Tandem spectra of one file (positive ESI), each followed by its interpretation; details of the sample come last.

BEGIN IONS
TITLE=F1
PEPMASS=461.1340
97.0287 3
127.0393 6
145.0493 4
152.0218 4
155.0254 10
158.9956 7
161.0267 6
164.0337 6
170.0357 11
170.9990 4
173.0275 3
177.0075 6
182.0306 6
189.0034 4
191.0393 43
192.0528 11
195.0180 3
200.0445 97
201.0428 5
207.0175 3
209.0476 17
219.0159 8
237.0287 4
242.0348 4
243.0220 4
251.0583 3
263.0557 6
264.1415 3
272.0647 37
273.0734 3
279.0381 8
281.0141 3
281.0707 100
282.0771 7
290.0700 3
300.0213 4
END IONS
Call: Losses from the precursor: C6H12O6 to 281.0707. Small ions: 127.0393 C6H7O3+. tR 46 s.

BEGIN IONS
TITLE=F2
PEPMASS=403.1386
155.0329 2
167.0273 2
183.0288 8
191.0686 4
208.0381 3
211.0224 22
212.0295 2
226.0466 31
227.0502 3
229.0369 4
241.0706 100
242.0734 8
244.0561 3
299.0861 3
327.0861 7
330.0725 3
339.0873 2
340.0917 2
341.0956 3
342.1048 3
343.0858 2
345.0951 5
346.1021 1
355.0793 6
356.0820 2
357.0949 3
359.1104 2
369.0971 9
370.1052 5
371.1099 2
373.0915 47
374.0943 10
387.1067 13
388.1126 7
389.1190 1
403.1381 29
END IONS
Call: Tentatively Nobiletin, COc1ccc(-c2cc(=O)c3c(OC)c(OC)c(OC)c(OC)c3o2)cc1OC or a related isomer (C21H22O8, [M+H]+). Class: Flavonoids. tR 342 s.
Ranked candidates for C21H22O8 [M+H]+: Nobiletin, COc1ccc(-c2cc(=O)c3c(OC)c(OC)c(OC)c(OC)c3o2)cc1OC 0.11; 2-(2,6-dimethoxyphenyl)-5,6,7,8-tetramethoxychromen-4-one, COc1cccc(OC)c1-c1cc(=O)c2c(OC)c(OC)c(OC)c(OC)c2o1 0.09; other 0.80
Annotated peaks: m/z 183.0288 C8H7O5+; m/z 211.0224 C9H7O6+; m/z 226.0466 C10H10O6+•; m/z 241.0706 C11H13O6+; m/z 327.0861 C18H15O6+; m/z 345.0951 C18H17O7+; m/z 355.0793 C19H15O7+; m/z 369.0971 C20H17O7+; m/z 373.0915 C19H17O8+; m/z 387.1067 C20H19O8+; m/z 403.1381 C21H23O8+ (precursor)

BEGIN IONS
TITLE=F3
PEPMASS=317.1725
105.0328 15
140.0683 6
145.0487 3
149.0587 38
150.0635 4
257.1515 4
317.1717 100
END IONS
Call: Best ion formula, uncertain: C17H26NaO4+. tR 388 s.
Annotated peaks: m/z 105.0328 C7H5O+; m/z 145.0487 C6H9O4+; m/z 149.0587 C9H9O2+; m/z 257.1515 C15H22NaO2+; m/z 317.1717 C17H26NaO4+ (precursor)

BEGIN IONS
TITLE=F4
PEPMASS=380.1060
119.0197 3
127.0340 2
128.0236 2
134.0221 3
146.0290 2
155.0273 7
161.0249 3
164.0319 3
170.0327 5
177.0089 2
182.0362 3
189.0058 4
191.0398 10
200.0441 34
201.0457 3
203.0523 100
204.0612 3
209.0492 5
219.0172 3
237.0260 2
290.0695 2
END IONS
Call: No annotation. tR 446 s.

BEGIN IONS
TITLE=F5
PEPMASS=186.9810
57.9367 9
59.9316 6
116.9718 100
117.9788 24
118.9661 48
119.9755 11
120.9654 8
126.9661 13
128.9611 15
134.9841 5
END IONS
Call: Likely inorganic or metal-containing ion. tR 674 s.

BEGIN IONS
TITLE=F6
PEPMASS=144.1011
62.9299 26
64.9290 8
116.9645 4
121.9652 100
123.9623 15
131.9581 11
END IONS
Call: Likely inorganic or metal-containing ion. tR 722 s.

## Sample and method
Source given for the study: food metagenome
Acquired on: maXis
Setting: liquid
Material: beverage
Food category: beverage_alcoholic
Method: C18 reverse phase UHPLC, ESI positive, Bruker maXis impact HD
Extract: ethanol-water (9:1)
Project: GFOP - Food - Beverage - Data set 1
Tags: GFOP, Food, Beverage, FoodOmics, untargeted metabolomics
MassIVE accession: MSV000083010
